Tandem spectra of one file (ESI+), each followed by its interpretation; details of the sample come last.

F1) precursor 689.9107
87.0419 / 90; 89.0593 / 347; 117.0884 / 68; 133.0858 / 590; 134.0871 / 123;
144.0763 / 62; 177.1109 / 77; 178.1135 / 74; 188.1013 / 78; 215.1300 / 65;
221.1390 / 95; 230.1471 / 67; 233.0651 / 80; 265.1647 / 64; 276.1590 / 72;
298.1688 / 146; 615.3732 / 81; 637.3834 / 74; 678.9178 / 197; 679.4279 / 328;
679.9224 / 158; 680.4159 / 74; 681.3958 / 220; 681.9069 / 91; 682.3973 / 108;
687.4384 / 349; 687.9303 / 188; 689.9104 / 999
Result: Fragments with one fitting formula: 144.0763 C5H10N3O2+, 133.0858 C6H13O3+, 89.0593 C4H9O2+. Often a marker: 133.0858 (polyethylene glycol unit), 89.0593 (polyethylene glycol unit); isomers are possible. Elutes at 221 s.

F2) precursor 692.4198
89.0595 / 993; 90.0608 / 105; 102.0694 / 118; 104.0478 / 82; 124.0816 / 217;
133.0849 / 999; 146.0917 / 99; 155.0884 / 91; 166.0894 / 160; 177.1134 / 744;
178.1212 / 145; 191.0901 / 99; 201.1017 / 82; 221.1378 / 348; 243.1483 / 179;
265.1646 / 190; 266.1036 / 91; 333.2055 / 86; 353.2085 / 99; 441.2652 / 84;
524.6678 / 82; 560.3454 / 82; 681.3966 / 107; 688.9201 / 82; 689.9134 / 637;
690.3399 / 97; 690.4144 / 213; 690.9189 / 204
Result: Ion formula probably C34H62NO13+. A better scan would help confirm this. Elutes at 223 s.
Peak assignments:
- 353.2085 C23H29O3+
- 333.2055 C20H29O4+
- 221.1378 C10H21O5+
- 191.0901 C8H15O5+
- 178.1212 C11H16NO+
- 177.1134 C11H15NO+•
- 133.0849 C6H13O3+
- 89.0595 C4H9O2+

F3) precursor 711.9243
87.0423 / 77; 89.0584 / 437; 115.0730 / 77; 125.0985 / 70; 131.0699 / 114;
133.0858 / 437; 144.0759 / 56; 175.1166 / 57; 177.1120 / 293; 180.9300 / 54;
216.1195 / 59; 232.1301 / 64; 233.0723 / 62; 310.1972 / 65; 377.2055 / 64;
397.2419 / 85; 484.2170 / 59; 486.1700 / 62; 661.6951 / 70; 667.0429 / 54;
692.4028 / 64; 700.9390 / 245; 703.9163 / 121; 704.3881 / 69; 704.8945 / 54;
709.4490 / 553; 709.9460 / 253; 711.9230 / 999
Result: Fragments with one fitting formula: 144.0759 C5H10N3O2+, 133.0858 C6H13O3+, 131.0699 C6H11O3+. Often a marker: 133.0858 (polyethylene glycol unit); isomers are possible. Elutes at 223 s.

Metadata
Source: Homo sapiens
Instrument: maXis
Study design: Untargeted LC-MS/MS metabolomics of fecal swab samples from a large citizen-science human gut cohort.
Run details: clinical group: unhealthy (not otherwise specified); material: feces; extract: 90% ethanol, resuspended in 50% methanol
Data set: AmericanGut3K dataset
